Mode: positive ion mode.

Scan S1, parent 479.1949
117.0099 633
127.0154 564 C2H8O4P+
147.0204 430 C5H8O3P+
165.0310 136 C5H10O4P+
179.0465 304 C6H12O4P+
195.0414 105 C6H12O5P+
209.0570 224 C7H14O5P+
227.0676 128
243.0178 279 C6H13O6P2+
273.0286 999 C7H15O7P2+
323.1767 119 C18H28O3P+
338.2766 121
353.1874 179 C19H30O4P+
479.1939 151 precursor
Annotation: C21H37O8P2+; most likely C21H36O8P2 as [M+H]+. No structure assigned. (p = 0.81). Retention time: 950 s.
Candidates for C21H36O8P2 [M+H]+, with the chance of each: COP(=O)(OC)OCC1(CO)COP(Oc2ccc(C(C)(C)C)cc2C(C)(C)C)OC1 (in silico) 0.13; something else 0.87

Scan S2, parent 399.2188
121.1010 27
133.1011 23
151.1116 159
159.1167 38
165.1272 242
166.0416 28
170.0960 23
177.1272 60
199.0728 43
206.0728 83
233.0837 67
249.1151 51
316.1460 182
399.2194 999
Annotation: Formula candidates: C24H32ClN2O+, score 0.75. The first would be C24H31ClN2O as [M+H]+. Under C24H32ClN2O+: main product ions: 316.1460 C19H23ClNO+, 249.1151 C14H18ClN2+, 233.0837 C13H14ClN2+, 206.0728 C12H13ClN+, 177.1272 C12H17O+, 170.0960 C12H12N+, 166.0416 C9H9ClN+, 165.1272 C11H17O+, 159.1167 C12H15+, 151.1116 C10H15O+, 133.1011 C10H13+, 121.1010 C9H13+. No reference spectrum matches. Retention time: 962 s.

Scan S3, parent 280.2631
95.0856 199 C7H11+
109.1012 191 C8H13+
114.0913 92 C6H12NO+
123.1168 132 C9H15+
133.1011 103 C10H13+
135.1168 96 C10H15+
147.1168 96 C11H15+
149.1325 107 C11H17+
161.1324 93
163.1480 91 C12H19+
165.1637 106 C12H21+
245.2262 682 C18H29+ loss of H2O + NH3
263.2370 846 C18H31O+ loss of NH3
280.2633 999 precursor
Annotation: A weak lead: FA 18:2 amide, C18H33NO, [M+H]+. (p = 0.64). Retention time: 964 s.

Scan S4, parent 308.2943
95.0855 373 C7H11+
97.1011 211 C7H13+
109.1011 330 C8H13+
114.0913 153 C6H12NO+
121.1011 179 C9H13+
123.1167 204 C9H15+
133.1011 148 C10H13+
135.1168 180 C10H15+
147.1168 168 C11H15+
161.1323 152 C12H17+
175.1481 137
273.2574 786 C20H33+ loss of H2O + NH3
291.2680 999 C20H35O+ loss of NH3
308.2944 825 precursor
Annotation: Probably FA 20:2 amide, C20H37NO, as [M+H]+. (p = 0.88). Retention time: 970 s.

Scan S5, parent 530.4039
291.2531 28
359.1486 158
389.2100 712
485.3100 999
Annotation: Ion formula probably C29H56NO7+. A better scan would help confirm this. Much of the strong signal is not assigned to this ion. Retention time: 975 s.

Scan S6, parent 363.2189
142.1588 31 C9H20N+
149.0232 30
178.0416 146 C10H9ClN+
204.0572 106 C12H11ClN+
206.0731 27 C12H13ClN+
221.0840 26
222.0675 49 C12H13ClNO+
224.2004 32 C14H26NO+
233.0838 585 C13H14ClN2+
264.1511 143 C16H23ClN+ loss of C5H9NO
327.2426 52 C21H31N2O+ loss of HCl
345.2090 670 C21H30ClN2+ loss of H2O
346.1940 93 C21H29ClNO+ loss of NH3
363.2195 999 precursor
Annotation: C21H32ClN2O+; most likely C21H31ClN2O as [M+H]+. No structure assigned. (p = 0.85). Retention time: 975 s.

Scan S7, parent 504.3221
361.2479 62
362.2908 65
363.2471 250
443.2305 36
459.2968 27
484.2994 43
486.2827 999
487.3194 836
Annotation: Ion formula probably C29H47NO4P+. A better scan would help confirm this. Retention time: 983 s.

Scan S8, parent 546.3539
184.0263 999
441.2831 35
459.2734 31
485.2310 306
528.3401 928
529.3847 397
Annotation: Ion formula C28H53NO7P+; adduct and structure open. A better scan would help confirm this. Much of the strong signal is not assigned to this ion. Retention time: 990 s.

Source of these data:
Sample origin: Mus musculus
Acquired on: LTQ Orbitrap Velos
Sample metadata: treatment: wild-type West Nile virus; time: 2 days; material: brain cortex; strain: C57BL/6J; method: LC-MS/MS lipidomics, positive mode, C18 150 mm; extract: MPLEx chloroform/methanol, lipid phase
Data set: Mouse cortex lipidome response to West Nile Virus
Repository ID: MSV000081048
